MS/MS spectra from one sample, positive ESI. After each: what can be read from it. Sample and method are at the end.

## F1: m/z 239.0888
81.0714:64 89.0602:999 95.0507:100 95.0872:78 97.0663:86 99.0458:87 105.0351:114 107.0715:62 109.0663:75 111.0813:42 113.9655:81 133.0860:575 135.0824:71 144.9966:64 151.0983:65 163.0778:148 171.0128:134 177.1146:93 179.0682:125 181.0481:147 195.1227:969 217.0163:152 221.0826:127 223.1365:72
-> Losses from the precursor: C2H4O2 to 179.0682. By mass alone: 151.0983 C7H11N4+, 133.0860 C6H13O3+, 89.0602 C4H9O2+. Eluted at 42 s.

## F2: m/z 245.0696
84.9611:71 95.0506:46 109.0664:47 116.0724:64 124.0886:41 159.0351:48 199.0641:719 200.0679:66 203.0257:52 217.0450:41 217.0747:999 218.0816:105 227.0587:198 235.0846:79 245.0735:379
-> Likely metal adduct ion. Eluted at 52 s.

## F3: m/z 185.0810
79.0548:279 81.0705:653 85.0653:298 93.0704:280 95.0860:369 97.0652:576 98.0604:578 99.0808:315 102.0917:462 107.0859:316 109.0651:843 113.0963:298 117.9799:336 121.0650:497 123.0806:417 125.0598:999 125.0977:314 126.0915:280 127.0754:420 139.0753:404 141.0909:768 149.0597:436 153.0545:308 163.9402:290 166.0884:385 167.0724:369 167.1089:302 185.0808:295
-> C9H13O4+; most likely C9H12O4 as [M+H]+. No structure assigned. Eluted at 47 s.
Peak formulas, by exact mass: m/z 185.0808 C9H13O4+ precursor; m/z 153.0545 C8H9O3+ (loss of CH4O); m/z 149.0597 C9H9O2+ (loss of 2 H2O); m/z 141.0909 C8H13O2+ (loss of CO2); m/z 139.0753 C8H11O2+ (loss of CH2O2); m/z 127.0754 C7H11O2+ (loss of C2H2O2); m/z 125.0598 C7H9O2+ (loss of C2H4O2); m/z 121.0650 C8H9O+ (loss of CH2O2 + H2O); m/z 113.0963 C7H13O+ (loss of C2O3); m/z 109.0651 C7H9O+ (loss of C2H4O3); m/z 107.0859 C8H11+ (loss of CH2O4); m/z 99.0808 C6H11O+ (loss of C3H2O3); m/z 97.0652 C6H9O+ (loss of C3H4O3); m/z 95.0860 C7H11+ (loss of C2H2O4); m/z 93.0704 C7H9+ (loss of C2H4O4); m/z 85.0653 C5H9O+; m/z 81.0705 C6H9+; m/z 79.0548 C6H7+
Ranked candidates for C9H12O4 [M+H]+: Vanylglycol, COc1cc(C(O)CO)ccc1O: 16%; other: 84%

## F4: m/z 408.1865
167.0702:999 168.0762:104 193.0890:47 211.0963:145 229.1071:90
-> [M+NH4]+ of C17H26O10; a weak lead is COc1cc(CC(O)CO)cc(OC)c1OC1OC(CO)C(O)C(O)C1O or something close to it. Eluted at 52 s.
Peak formulas, by exact mass: m/z 229.1071 C11H17O5+; m/z 211.0963 C11H15O4+; m/z 167.0702 C9H11O3+
Ranked candidates for C17H26O10 [M+NH4]+: COc1cc(CC(O)CO)cc(OC)c1OC1OC(CO)C(O)C(O)C1O: 53%; Todatriol glucoside, COc1cc(CC(O)COC2OC(CO)C(O)C(O)C2O)cc(O)c1OC: 10%; COc1cc(CC(O)COC2OC(CO)C(O)C(O)C2O)cc(OC)c1O: 6%; other: 31%

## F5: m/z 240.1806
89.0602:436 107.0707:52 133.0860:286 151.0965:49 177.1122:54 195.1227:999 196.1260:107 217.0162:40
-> [M+NH4]+ of C10H22O5, probably 3,6,9,12-Tetraoxatetradecan-1-ol, CCOCCOCCOCCOCCO. Class: Organooxygen compounds. Eluted at 39 s.
Peak formulas, by exact mass: m/z 195.1227 C8H19O5+ (loss of C2H7N); m/z 177.1122 C8H17O4+ (loss of C2H9NO); m/z 151.0965 C6H15O4+ from *OCCOCCOCCO; m/z 107.0707 C4H11O3+ from *OCCOCCO; m/z 89.0602 C4H9O2+
Ranked candidates for C10H22O5 [M+NH4]+: 3,6,9,12-Tetraoxatetradecan-1-ol, CCOCCOCCOCCOCCO: 73%; other: 27%

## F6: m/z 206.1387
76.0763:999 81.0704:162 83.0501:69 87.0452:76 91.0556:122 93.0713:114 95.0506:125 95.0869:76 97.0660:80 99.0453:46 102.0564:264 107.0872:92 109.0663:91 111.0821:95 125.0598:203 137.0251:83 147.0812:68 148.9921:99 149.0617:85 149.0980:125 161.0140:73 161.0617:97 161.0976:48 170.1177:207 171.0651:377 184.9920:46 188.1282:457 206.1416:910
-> Losses from the precursor: H2O to 188.1282, 2 H2O to 170.1177. By mass alone: 76.0763 C3H10NO+. Eluted at 41 s.

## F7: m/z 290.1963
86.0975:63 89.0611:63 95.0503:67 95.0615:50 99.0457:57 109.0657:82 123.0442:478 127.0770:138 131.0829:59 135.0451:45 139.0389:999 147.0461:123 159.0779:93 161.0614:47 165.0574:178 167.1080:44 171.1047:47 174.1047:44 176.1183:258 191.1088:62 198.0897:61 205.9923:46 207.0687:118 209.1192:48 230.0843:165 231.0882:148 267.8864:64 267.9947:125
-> Unassigned. Eluted at 49 s.

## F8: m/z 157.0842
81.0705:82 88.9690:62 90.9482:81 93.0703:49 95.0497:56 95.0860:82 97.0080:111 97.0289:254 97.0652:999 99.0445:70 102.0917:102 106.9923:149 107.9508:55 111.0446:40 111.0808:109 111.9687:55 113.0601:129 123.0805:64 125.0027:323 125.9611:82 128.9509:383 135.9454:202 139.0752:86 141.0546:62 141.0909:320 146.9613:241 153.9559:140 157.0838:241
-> Best ion formula, uncertain: C6H14NaO3+. This spectrum alone may not be enough to confirm it. Much of the strong signal is not assigned to this ion. Eluted at 45 s.

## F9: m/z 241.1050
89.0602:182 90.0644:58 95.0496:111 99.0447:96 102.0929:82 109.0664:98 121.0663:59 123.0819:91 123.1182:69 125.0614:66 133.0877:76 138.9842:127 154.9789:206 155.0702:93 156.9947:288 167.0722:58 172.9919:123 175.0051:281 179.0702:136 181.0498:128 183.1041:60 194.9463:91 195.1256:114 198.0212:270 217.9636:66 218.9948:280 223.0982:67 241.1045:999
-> Best ion formula, uncertain: C10H18NaO5+. May be an in-source fragment. Much of the strong signal is not assigned to this ion. Eluted at 51 s.

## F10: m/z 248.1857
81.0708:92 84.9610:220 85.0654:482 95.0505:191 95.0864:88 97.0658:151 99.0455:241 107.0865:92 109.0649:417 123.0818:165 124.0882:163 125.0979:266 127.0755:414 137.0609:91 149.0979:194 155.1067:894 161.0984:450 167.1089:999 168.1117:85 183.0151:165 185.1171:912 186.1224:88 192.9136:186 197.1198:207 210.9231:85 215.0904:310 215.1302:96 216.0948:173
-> Best ion formula, uncertain: C12H26NO4+. Eluted at 48 s.

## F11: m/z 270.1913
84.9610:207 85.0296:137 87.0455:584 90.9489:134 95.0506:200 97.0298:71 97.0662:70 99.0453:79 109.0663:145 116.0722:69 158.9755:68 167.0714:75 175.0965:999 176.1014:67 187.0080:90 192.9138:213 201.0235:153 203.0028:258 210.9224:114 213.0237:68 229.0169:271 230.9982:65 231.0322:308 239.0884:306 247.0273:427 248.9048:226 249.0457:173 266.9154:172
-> Best ion formula, uncertain: C11H28NO6+. A better scan would help confirm this. Much of the strong signal is not assigned to this ion. Eluted at 39 s.

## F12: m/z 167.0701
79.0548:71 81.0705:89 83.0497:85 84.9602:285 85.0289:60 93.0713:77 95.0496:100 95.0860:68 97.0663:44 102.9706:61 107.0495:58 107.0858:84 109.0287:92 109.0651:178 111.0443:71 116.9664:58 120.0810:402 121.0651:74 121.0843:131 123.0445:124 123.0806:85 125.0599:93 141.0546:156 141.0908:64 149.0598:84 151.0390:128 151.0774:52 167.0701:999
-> Losses from the precursor: H2O to 149.0598, C2H2O to 125.0599, CH2O2 to 121.0651, C3H2O3 to 81.0705. By mass alone: 141.0546 C7H9O3+, 125.0599 C7H9O2+, 123.0445 C7H7O2+, 121.0651 C8H9O+, 111.0443 C6H7O2+, 109.0651 C7H9O+, 109.0287 C6H5O2+, 107.0858 C8H11+, 107.0495 C7H7O+, 95.0860 C7H11+, 95.0496 C6H7O+, 85.0289 C4H5O2+, 83.0497 C5H7O+, 81.0705 C6H9+, 79.0548 C6H7+. Eluted at 40 s.

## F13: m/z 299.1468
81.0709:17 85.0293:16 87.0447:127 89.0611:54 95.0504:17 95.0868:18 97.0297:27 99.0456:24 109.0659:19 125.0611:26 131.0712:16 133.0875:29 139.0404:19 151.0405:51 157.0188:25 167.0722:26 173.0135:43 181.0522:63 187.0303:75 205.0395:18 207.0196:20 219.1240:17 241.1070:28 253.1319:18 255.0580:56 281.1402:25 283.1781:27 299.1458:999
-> Best ion formula, uncertain: C13H24NaO6+. May be an in-source fragment. Eluted at 47 s.

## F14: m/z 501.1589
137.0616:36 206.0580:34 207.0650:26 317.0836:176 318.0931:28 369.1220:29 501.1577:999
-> [M+Na]+ of C20H30O13; a weak lead is COc1cc(OC)c(OC2OC(COC3OCC(O)(CO)C3O)C(O)C(O)C2O)c(OC)c1 or something close to it. Class: Organooxygen compounds. Eluted at 44 s.
Peak formulas, by exact mass: m/z 501.1577 C20H30NaO13+ precursor; m/z 317.0836 C11H18NaO9+; m/z 207.0650 C11H11O4+; m/z 206.0580 C11H10O4+•

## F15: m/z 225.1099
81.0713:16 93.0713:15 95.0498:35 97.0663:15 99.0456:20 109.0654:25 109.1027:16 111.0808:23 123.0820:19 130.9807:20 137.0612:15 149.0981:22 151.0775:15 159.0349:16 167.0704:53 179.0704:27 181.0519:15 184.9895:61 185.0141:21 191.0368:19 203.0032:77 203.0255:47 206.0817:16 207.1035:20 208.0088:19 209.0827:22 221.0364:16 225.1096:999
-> Best ion formula, uncertain: C10H18NaO4+. A better scan would help confirm this. Eluted at 49 s.

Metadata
Source given for the study: environmental samples
Acquired on: Q-Exactive
Preparation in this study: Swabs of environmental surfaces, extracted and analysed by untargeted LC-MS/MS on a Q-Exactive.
Material: environmental swab
Setting: human habitat
Title: MS Human Habitat Group 2
Accession: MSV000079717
